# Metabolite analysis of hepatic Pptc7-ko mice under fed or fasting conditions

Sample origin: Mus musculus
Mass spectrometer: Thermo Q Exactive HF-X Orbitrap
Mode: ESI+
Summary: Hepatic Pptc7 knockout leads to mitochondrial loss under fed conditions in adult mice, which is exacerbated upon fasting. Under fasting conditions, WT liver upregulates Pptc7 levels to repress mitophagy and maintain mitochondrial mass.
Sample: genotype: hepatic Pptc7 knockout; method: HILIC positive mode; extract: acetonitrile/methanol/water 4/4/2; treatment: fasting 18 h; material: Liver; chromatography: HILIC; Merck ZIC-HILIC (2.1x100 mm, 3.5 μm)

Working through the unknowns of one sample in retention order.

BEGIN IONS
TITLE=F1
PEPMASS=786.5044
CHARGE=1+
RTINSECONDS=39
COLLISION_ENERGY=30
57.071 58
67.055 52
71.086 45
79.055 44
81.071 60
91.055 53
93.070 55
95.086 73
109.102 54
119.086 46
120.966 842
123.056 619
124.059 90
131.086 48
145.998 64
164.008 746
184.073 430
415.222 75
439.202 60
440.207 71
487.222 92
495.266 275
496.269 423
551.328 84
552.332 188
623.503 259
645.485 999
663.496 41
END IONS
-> Ion formula C43H74NNaO8P+; adduct and structure open.

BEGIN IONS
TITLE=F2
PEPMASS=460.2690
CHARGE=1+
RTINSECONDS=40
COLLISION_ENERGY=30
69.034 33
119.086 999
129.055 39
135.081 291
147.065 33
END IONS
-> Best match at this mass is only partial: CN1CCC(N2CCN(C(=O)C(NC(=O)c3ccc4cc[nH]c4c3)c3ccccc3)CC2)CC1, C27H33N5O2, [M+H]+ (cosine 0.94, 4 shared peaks). Formula candidates: C26H38NO6+ (score 0.86, explains 92%). Under C26H38NO6+: fragments: 135.081 C9H11O+, 119.086 C9H11+.

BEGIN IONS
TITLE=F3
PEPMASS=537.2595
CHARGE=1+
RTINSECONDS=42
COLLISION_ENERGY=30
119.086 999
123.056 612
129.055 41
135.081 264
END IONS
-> Formula candidates: C30H37N2O7+ (score 0.83, explains 92%). Under C30H37N2O7+: fragments: 135.081 C9H11O+, 129.055 C6H9O3+, 123.056 C6H7N2O+, 119.086 C9H11+.

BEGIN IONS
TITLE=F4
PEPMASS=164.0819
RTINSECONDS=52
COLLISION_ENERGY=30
123.056 999 C6H7N2O+ (loss of C2H3N)
END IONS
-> Ion formula C8H10N3O+; adduct and structure open. A better scan would help confirm this.

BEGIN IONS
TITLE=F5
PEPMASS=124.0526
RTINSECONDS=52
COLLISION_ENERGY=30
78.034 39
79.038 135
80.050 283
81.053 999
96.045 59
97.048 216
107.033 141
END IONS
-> Low-mass fragments fit 96.045 C5H6NO+, 80.050 C5H6N+. The spectrum may be mixed.

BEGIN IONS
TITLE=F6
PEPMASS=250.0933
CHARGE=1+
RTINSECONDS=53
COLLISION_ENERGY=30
136.062 999 C5H6N5+
250.093 110 precursor
END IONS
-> Ion formula C10H12N5O3+; adduct and structure open. A better scan would help confirm this.
Possible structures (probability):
0.30 Adenosine, Nc1ncnc2c1ncn2C1OC(CO)C(O)C1O as [M+H-H2O]+
0.05 Nc1ncnc2c1ncn2C1OC(CO)C=C1O as [M+H]+
0.03 Nc1ncnc2c1ncn2C1C=C(O)C(CO)O1 as [M+H]+ (in silico)
0.62 other

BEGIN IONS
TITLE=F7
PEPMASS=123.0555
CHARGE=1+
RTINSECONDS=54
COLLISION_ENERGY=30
78.034 27 C5H4N+ (loss of CH3NO)
80.050 166 C5H6N+ (loss of HNCO)
96.045 30 C5H6NO+ (loss of HCN)
106.029 22 C6H4NO+ (loss of NH3)
123.056 999 precursor
END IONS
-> Likely Nicotinamide, NC(=O)c1cccnc1 or a close isomer (C6H6N2O, [M+H]+). Class: Pyridines and derivatives.
Possible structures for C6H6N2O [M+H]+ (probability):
0.45 Nicotinamide, NC(=O)c1cccnc1
0.55 other

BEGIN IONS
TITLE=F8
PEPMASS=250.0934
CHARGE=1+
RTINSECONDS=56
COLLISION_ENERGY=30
136.062 999 C5H6N5+
250.094 106 precursor
END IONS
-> Ion formula C10H12N5O3+; adduct and structure open. A better scan would help confirm this.
Possible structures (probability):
0.30 Adenosine, Nc1ncnc2c1ncn2C1OC(CO)C(O)C1O as [M+H-H2O]+
0.05 Nc1ncnc2c1ncn2C1OC(CO)C=C1O as [M+H]+
0.03 Nc1ncnc2c1ncn2C1C=C(O)C(CO)O1 as [M+H]+ (in silico)
0.62 other

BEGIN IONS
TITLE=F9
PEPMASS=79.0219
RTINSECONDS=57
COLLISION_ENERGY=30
61.011 243 C2H5S+ (loss of H2O)
62.019 63
62.991 27 CH3OS+ (loss of CH4)
63.999 566
79.022 999 precursor
END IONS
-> Tentative composition C2H7OS+.
Possible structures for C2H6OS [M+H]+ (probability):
0.41 Dimethyl sulfoxide, C[S+](C)[O-]
0.04 2-Mercaptoethanol, OCCS
0.55 other

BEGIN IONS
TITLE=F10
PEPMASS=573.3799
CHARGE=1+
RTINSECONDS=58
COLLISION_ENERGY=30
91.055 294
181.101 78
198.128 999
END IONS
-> Formula candidates: C35H49N4O3+ (score 0.08, explains 94%). Low-mass fragments fit 91.055 C7H7+. Often a marker: 91.055 (benzyl or tropylium); isomers are possible.

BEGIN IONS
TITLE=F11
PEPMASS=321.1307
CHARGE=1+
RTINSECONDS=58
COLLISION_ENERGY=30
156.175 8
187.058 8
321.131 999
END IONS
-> Ion formula C12H26KO7+; adduct and structure open. This ion alone may not settle the call.

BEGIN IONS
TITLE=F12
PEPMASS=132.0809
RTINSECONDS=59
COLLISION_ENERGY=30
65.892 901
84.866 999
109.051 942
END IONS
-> Ion formula C9H10N+; adduct and structure open. A better scan would help confirm this. Much of the strong signal is not assigned to this ion.

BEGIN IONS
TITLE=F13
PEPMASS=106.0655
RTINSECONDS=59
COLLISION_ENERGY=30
65.039 170 C5H5+ (loss of C2H3N)
79.055 477 C6H7+ (loss of HCN)
106.066 999 precursor
END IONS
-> Tentative composition C7H8N+.

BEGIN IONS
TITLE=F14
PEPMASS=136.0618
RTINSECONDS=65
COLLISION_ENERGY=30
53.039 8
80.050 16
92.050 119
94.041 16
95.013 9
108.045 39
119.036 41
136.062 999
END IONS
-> Ion formula C5H6N5+; adduct and structure open.

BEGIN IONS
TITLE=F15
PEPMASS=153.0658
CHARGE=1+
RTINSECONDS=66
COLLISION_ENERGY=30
136.039 999 C7H6NO2+ (loss of NH3)
153.066 687 precursor
END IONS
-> C7H9N2O2+; most likely C7H8N2O2 as [M+H]+. No structure assigned. A better scan would help confirm this.
Possible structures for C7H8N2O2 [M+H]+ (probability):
0.35 N1-Methyl-4-pyridone-3-carboxamide, Cn1ccc(=O)c(C(N)=O)c1
0.65 other

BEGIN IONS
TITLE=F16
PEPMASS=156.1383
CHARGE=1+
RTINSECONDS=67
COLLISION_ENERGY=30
58.066 999 C3H8N+ (loss of C6H10O)
83.050 84 C5H7O+ (loss of C4H11N)
156.138 592 precursor
END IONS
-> Likely Triacetonamine, CC1(C)CC(=O)CC(C)(C)N1 (C9H17NO, [M+H]+). Class: Piperidines.
Possible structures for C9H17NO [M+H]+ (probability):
0.86 Triacetonamine, CC1(C)CC(=O)CC(C)(C)N1
0.14 other

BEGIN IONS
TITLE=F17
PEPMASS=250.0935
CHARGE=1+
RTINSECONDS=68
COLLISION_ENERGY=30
136.062 999 C5H6N5+
250.093 109 precursor
END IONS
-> Ion formula C10H12N5O3+; adduct and structure open. A better scan would help confirm this.
Possible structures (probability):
0.30 Adenosine, Nc1ncnc2c1ncn2C1OC(CO)C(O)C1O as [M+H-H2O]+
0.05 Nc1ncnc2c1ncn2C1OC(CO)C=C1O as [M+H]+
0.03 Nc1ncnc2c1ncn2C1C=C(O)C(CO)O1 as [M+H]+ (in silico)
0.62 other

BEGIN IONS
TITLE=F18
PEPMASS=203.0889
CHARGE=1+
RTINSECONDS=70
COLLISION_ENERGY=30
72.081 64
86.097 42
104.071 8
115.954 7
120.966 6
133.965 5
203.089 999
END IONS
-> Unknown.

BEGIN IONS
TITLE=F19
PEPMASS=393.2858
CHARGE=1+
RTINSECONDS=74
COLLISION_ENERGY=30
376.260 999 C21H34N3O3+ (loss of NH3)
END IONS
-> Tentatively CC(C)(C)C(=O)Nc1cc(NC(=O)C(C)(C)C)cc(NC(=O)C(C)(C)C)c1 (C21H33N3O3, [M+NH4]+). Class: Benzene and substituted derivatives. A better scan would help confirm this.
Possible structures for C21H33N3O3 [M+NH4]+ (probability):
0.55 CC(C)(C)C(=O)Nc1cc(NC(=O)C(C)(C)C)cc(NC(=O)C(C)(C)C)c1
0.45 other
